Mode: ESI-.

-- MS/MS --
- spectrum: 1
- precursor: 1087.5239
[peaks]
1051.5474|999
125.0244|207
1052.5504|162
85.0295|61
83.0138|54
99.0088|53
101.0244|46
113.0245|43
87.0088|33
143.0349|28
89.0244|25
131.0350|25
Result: Mass differences fit HCl to 1051.5474. By mass alone: 125.0244 C6H5O3-, 99.0088 C4H3O3-, 85.0295 C4H5O2-, 83.0138 C4H3O2-. Formula: undetermined. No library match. Collision energy 27.5.

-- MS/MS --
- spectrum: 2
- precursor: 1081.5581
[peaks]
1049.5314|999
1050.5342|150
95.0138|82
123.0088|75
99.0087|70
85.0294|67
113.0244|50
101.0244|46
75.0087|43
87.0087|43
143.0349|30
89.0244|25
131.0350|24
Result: Mass differences fit CH4O to 1049.5314. By mass alone: 99.0087 C4H3O3-, 95.0138 C5H3O2-, 85.0294 C4H5O2-. Formula: undetermined. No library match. Collision energy 27.5.

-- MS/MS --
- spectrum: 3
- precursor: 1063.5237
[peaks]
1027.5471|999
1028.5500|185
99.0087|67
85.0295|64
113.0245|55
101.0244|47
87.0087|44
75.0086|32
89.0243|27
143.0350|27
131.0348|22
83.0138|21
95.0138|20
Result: Mass differences fit HCl to 1027.5471. By mass alone: 113.0245 C5H5O3-, 99.0087 C4H3O3-, 85.0295 C4H5O2-. Formula: undetermined. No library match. Collision energy 27.5.

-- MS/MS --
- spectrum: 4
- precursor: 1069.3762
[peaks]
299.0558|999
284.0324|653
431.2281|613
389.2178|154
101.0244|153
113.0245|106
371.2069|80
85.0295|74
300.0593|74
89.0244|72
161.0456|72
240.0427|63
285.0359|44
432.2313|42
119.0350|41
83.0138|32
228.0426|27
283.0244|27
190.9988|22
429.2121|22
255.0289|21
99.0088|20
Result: By mass alone: 113.0245 C5H5O3-, 101.0244 C4H5O3-, 89.0244 C3H5O3-, 85.0295 C4H5O2-. Formula: undetermined. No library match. Collision energy 27.5.

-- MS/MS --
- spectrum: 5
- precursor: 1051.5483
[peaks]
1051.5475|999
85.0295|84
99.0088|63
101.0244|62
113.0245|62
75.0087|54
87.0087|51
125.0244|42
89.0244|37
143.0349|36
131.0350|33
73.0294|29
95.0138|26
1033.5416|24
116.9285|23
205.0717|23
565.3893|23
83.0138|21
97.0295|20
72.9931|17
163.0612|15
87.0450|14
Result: C54H83O20-; most likely C54H84O20 as [M-H]-. No structure assigned. Confidence 0.72. Collision energy 27.5.
Assigned peaks: 72.9931 C2HO3- | 73.0294 C3H5O2- | 75.0087 C2H3O3- | 83.0138 C4H3O2- | 85.0295 C4H5O2- | 87.0087 C3H3O3- | 87.0450 C4H7O2- | 89.0244 C3H5O3- | 95.0138 C5H3O2- | 97.0295 C5H5O2- | 99.0088 C4H3O3- | 101.0244 C4H5O3- | 113.0245 C5H5O3- | 125.0244 C6H5O3- | 131.0350 C5H7O4- | 143.0349 C6H7O4- | 163.0612 C6H11O5- | 205.0717 C8H13O6- | 1033.5416 C54H81O19- | 1051.5475 C54H83O20- (precursor)

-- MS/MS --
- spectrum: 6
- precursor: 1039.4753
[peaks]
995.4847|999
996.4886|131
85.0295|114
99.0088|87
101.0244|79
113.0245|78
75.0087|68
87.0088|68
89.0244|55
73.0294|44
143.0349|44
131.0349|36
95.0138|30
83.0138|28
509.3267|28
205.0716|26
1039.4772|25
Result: Mass differences fit CO2 to 995.4847. By mass alone: 113.0245 C5H5O3-, 101.0244 C4H5O3-, 99.0088 C4H3O3-, 89.0244 C3H5O3-, 87.0088 C3H3O3-, 85.0295 C4H5O2-, 75.0087 C2H3O3-. Formula: undetermined. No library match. Collision energy 27.5.

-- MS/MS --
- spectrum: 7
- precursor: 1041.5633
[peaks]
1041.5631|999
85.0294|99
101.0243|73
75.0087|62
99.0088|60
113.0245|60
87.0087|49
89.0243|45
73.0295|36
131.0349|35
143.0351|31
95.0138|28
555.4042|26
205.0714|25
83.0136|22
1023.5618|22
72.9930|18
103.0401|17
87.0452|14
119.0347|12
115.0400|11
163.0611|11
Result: By mass alone: 115.0400 C5H7O3-, 113.0245 C5H5O3-, 103.0401 C4H7O3-, 101.0243 C4H5O3-, 99.0088 C4H3O3-, 95.0138 C5H3O2-, 89.0243 C3H5O3-, 87.0452 C4H7O2-, 87.0087 C3H3O3-, 85.0294 C4H5O2-, 83.0136 C4H3O2-, 75.0087 C2H3O3-, 73.0295 C3H5O2-, 72.9930 C2HO3-. Often a marker: 113.0245 (hexuronic acid or hexose fragment), 89.0243 (lactate); isomers are possible. Formula: undetermined. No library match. Collision energy 27.5.

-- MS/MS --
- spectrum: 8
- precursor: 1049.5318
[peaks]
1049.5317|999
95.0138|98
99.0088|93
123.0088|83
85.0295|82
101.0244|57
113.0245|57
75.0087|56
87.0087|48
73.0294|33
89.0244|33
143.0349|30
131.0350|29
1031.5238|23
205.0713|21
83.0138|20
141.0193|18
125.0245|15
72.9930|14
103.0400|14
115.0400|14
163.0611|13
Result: Mass differences fit H2O to 1031.5238. By mass alone: 125.0245 C6H5O3-, 115.0400 C5H7O3-, 113.0245 C5H5O3-, 103.0400 C4H7O3-, 101.0244 C4H5O3-, 99.0088 C4H3O3-, 95.0138 C5H3O2-, 89.0244 C3H5O3-, 87.0087 C3H3O3-, 85.0295 C4H5O2-, 83.0138 C4H3O2-, 75.0087 C2H3O3-, 73.0294 C3H5O2-, 72.9930 C2HO3-. Often a marker: 113.0245 (hexuronic acid or hexose fragment), 89.0244 (lactate); isomers are possible. Formula: undetermined. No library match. Collision energy 27.5.
